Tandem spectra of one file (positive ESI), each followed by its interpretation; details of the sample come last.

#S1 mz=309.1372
strong (>30%): 122.0714 [C6H8N3+] 170.0634 [C8H12NOS+] 188.0741 [C8H14NO2S+]
medium (5-30%): 70.0654 [C4H8N+] 72.0810 [C4H10N+] 84.0808 [C5H10N+] 86.0965 [C5H12N+] 120.0808 [C8H10N+] 166.0862 [C9H12NO2+] 189.0774
Interpretation: [M]+ of C14H21N4O2S; best candidate, uncertain: Cc1ncc(C[n+]2c(CCO)sc(CCO)c2C)c(N)n1. Estimated probability 0.55. Retention time: 62 s.
Candidates for C14H21N4O2S [M]+, with the chance of each: Cc1ncc(C[n+]2c(CCO)sc(CCO)c2C)c(N)n1 (55%) | Cc1ncc(C[n+]2c(C(C)O)sc(CCO)c2C)c(N)n1 (3%) | other (42%)

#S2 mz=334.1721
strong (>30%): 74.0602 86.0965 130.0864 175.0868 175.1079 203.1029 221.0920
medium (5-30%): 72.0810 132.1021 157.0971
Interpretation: Small ions: 86.0965 C5H12N+, 74.0602 C3H8NO+, 72.0810 C4H10N+. Often a marker: 86.0965 (leucine or isoleucine immonium); isomers are possible. Retention time: 62 s.

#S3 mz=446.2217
strong (>30%): 70.0654 [C4H8N+] 72.0810 [C4H10N+] 86.0965 [C5H12N+]
medium (5-30%): 84.0444 [C4H6NO+] 102.0550 [C4H8NO2+] 116.0707 [C5H10NO2+] 129.0659 [C5H9N2O2+] 143.1180 [C7H15N2O+] 201.1237 [C9H17N2O3+] 215.1389 [C10H19N2O3+]
Interpretation: Best ion formula, uncertain: C18H32N5O8+. This ion alone may not settle the call. Estimated probability 0.50. Retention time: 62 s.

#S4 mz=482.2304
strong (>30%): 70.0654 [C4H8N+] 86.0965 [C5H12N+] 102.0549 [C4H8NO2+] 136.0760 [C8H10NO+] 173.1286 [C8H17N2O2+] 201.1236 [C9H17N2O3+] 212.1034 [C9H14N3O3+] 215.1391 [C10H19N2O3+] 217.1183 [C9H17N2O4+] 251.1368
Interpretation: Best ion formula, uncertain: C19H36N3O11+. Estimated probability 0.56. Retention time: 63 s.

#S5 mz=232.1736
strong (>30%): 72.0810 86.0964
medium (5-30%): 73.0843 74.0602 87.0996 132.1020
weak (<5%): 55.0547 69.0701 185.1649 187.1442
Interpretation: [M+H]+ of C11H22N2O3; a weak lead is H-Ile-Val-OH, CCC(C)C(N)C(=O)NC(C(=O)O)C(C)C or something close to it. What was isolated is the M+1 isotope of that ion. Estimated probability 0.66. Retention time: 64 s.

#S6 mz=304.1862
strong (>30%): 72.0810 [C4H10N+] 74.0602 [C3H8NO+] 86.0965 [C5H12N+] 100.0756 [C5H10NO+] 116.0707 [C5H10NO2+] 129.1023 [C6H13N2O+] 132.1021 [C6H14NO2+] 145.0973 [C6H13N2O2+] 150.0583 173.0921 [C7H13N2O3+]
Interpretation: C13H26N3O5+; most likely C13H25N3O5 as [M+H]+. No structure assigned. Estimated probability 0.73. Retention time: 65 s.

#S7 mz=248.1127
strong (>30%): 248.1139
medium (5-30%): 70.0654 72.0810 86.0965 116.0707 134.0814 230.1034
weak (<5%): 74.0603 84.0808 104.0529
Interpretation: C11H14N5O2+; most likely C11H13N5O2 as [M+H]+. No structure assigned. Retention time: 65 s.

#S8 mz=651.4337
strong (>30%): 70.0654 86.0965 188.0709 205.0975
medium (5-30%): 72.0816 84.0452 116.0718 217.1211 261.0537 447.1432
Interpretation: Small ions: 116.0718 C5H10NO2+, 86.0965 C5H12N+, 84.0452 C4H6NO+, 72.0816 C4H10N+, 70.0654 C4H8N+. Often a marker: 86.0965 (leucine or isoleucine immonium), 84.0452 (glutamate or glutamine fragment), 70.0654 (proline immonium); isomers are possible. Retention time: 65 s.

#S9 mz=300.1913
strong (>30%): 70.0654 [C4H8N+] 86.0965 [C5H12N+] 141.1024 [C7H13N2O+] 229.1546 [C11H21N2O3+ (loss of C3H5NO)]
medium (5-30%): 72.0810 [C4H10N+] 116.0707 [C5H10NO2+] 169.0972 [C8H13N2O2+] 185.1650 [C10H21N2O+] 187.1079 [C8H15N2O3+] 300.1910 [C14H26N3O4+ precursor]
Interpretation: [M+H]+ of C14H25N3O4; a weak lead is Ala-Pro-Ile, CCC(C)C(NC(=O)C1CCCN1C(=O)C(C)N)C(=O)O or something close to it. Class: Carboxylic acids and derivatives. Estimated probability 0.51. Retention time: 66 s.
Candidates for C14H25N3O4 [M+H]+, with the chance of each: Ala-Pro-Ile, CCC(C)C(NC(=O)C1CCCN1C(=O)C(C)N)C(=O)O (11%) | Ala-Pro-Leu, CC(C)CC(NC(=O)C1CCCN1C(=O)C(C)N)C(=O)O (5%) | other (84%)

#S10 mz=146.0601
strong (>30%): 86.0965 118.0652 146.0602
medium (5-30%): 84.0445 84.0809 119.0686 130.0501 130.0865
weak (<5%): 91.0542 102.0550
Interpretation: Ion formula C9H8NO+; adduct and structure open. This scan alone may not settle the call. Retention time: 68 s.

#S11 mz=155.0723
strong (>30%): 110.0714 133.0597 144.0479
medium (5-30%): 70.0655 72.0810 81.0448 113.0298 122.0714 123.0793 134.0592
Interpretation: No annotation. Retention time: 68 s.

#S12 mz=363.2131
strong (>30%): 86.0601 [C4H8NO+] 86.0964 [C5H12N+] 150.0914 [C9H12NO+] 245.1494 [C11H21N2O4+] 309.1800 [C16H25N2O4+ (loss of 3 H2O)]
medium (5-30%): 72.0810 [C4H10N+] 132.1021 [C6H14NO2+] 164.1070 [C10H14NO+] 186.1125 [C9H16NO3+] 310.1832
Interpretation: C16H31N2O7+; most likely C16H30N2O7 as [M+H]+. No structure assigned. Estimated probability 0.85. Retention time: 70 s.

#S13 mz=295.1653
strong (>30%): 86.0964 [C5H12N+] 164.0930
medium (5-30%): 87.0996 95.0603 [C5H7N2+] 120.0808 [C8H10N+] 182.0813 [C9H12NO3+]
weak (<5%): 69.0701 [C5H9+] 139.0503 [C6H7N2O2+] 165.0972 177.1022 [C10H13N2O+]
Interpretation: Ion formula C15H23N2O4+; adduct and structure open. Estimated probability 1.00. Retention time: 70 s.

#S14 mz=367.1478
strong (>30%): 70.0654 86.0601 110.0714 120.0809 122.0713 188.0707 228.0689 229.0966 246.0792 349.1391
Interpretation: Probably not a sample metabolite as such: calcium adduct ion, CaC17H29NO3S+. Estimated probability 0.52. Retention time: 70 s.

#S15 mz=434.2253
strong (>30%): 70.0654 [C4H8N+] 72.0810 [C4H10N+] 86.0965 [C5H12N+] 116.0707 [C5H10NO2+] 434.2248 [C17H32N5O8+ precursor]
medium (5-30%): 112.0870 [C5H10N3+] 188.0709 [C11H10NO2+] 231.1703 [C11H23N2O3+] 314.1812 337.1708 [C12H25N4O7+ (loss of C5H7NO)]
Interpretation: C17H32N5O8+; most likely C17H31N5O8 as [M+H]+. No structure assigned. This scan alone may not settle the call. Estimated probability 0.89. Retention time: 71 s.

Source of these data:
Organism: Mus musculus
MS platform: Q-Exactive
Preparation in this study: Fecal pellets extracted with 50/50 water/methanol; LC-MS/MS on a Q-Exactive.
Time: collection 3
Setting: In chamber
Cage: 5
Latitude and longitude as deposited: 32.84 N, 117.26 W
Material: feces
Extract: 50/50 water/methanol
Treatment: intermittent hypoxia (IHH)
Dose: 6 weeks
Genotype: LDLR knockout
Medium: high-fat diet
Study: Mouse Fecal Metabolites
